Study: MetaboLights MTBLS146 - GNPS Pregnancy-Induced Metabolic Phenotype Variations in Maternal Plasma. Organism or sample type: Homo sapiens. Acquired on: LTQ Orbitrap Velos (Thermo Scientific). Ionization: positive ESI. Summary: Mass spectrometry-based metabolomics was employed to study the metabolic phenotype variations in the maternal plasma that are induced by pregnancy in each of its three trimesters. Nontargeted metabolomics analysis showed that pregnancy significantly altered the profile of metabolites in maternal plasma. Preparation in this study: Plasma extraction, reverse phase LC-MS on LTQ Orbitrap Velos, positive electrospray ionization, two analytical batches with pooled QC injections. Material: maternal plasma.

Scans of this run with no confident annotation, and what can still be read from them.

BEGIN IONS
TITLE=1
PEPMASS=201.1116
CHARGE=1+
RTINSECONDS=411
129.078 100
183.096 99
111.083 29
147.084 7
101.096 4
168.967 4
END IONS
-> Tentative composition C10H17O4+. A better scan would help confirm this. Much of the strong signal is not assigned to this ion.

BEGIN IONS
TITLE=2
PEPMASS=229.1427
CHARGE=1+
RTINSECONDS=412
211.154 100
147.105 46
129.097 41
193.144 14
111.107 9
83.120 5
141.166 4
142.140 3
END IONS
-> Tentative composition C12H21O4+. A better scan would help confirm this. Much of the strong signal is not assigned to this ion.

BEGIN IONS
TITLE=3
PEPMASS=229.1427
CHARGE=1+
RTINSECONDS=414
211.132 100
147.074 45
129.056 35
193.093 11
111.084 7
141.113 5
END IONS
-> Tentative composition C12H21O4+. A better scan would help confirm this. Confidence 0.64.
Annotated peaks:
  129.056 C6H9O3+ (loss of C6H12O)
  211.132 C12H19O3+ (loss of H2O)

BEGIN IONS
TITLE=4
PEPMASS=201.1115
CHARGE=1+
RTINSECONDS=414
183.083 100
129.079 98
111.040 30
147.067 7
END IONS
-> Tentative composition C10H17O4+. A better scan would help confirm this. Much of the strong signal is not assigned to this ion.

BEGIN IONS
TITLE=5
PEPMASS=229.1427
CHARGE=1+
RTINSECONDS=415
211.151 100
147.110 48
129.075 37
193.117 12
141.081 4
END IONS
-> Tentative composition C12H21O4+. A better scan would help confirm this. Much of the strong signal is not assigned to this ion.

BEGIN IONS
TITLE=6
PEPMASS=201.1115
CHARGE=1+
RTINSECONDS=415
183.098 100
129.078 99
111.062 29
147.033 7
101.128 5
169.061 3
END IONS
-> Tentative composition C10H17O4+. A better scan would help confirm this. Much of the strong signal is not assigned to this ion.

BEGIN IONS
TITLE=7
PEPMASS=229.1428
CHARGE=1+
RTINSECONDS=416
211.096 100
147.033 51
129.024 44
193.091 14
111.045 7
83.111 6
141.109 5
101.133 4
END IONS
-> Tentative composition C12H21O4+. A better scan would help confirm this. Much of the strong signal is not assigned to this ion.

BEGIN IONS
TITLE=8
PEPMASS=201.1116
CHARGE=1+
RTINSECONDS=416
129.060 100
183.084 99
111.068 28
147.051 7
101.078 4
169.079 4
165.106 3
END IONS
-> Tentative composition C10H17O4+. A better scan would help confirm this. Much of the strong signal is not assigned to this ion.

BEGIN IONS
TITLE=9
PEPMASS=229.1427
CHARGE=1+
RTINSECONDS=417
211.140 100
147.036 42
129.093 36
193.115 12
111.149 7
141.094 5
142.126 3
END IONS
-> Tentative composition C12H21O4+. A better scan would help confirm this. Much of the strong signal is not assigned to this ion.

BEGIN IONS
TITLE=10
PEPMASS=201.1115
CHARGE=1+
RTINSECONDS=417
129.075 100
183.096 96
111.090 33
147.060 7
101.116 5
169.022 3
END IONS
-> Tentative composition C10H17O4+. A better scan would help confirm this. Much of the strong signal is not assigned to this ion.

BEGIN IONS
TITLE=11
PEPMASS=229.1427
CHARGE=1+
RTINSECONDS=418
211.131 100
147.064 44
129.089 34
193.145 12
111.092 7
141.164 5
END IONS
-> Tentative composition C12H21O4+. A better scan would help confirm this.

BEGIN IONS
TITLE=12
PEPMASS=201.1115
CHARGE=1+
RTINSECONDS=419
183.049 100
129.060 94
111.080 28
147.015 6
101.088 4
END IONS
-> Tentative composition C10H17O4+. A better scan would help confirm this. Much of the strong signal is not assigned to this ion.

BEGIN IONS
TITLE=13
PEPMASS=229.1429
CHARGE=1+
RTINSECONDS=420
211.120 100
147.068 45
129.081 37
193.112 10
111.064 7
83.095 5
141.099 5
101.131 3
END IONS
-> Tentative composition C12H21O4+. A better scan would help confirm this. Much of the strong signal is not assigned to this ion.

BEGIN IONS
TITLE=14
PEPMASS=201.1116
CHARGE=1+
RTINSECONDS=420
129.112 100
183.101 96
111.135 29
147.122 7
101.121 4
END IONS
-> Tentative composition C10H17O4+. A better scan would help confirm this.

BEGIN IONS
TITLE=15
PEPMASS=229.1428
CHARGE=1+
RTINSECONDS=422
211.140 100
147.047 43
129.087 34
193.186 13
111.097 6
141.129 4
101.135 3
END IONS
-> Ion formula C12H21O4+; adduct and structure open. A better scan would help confirm this. Much of the strong signal is not assigned to this ion.
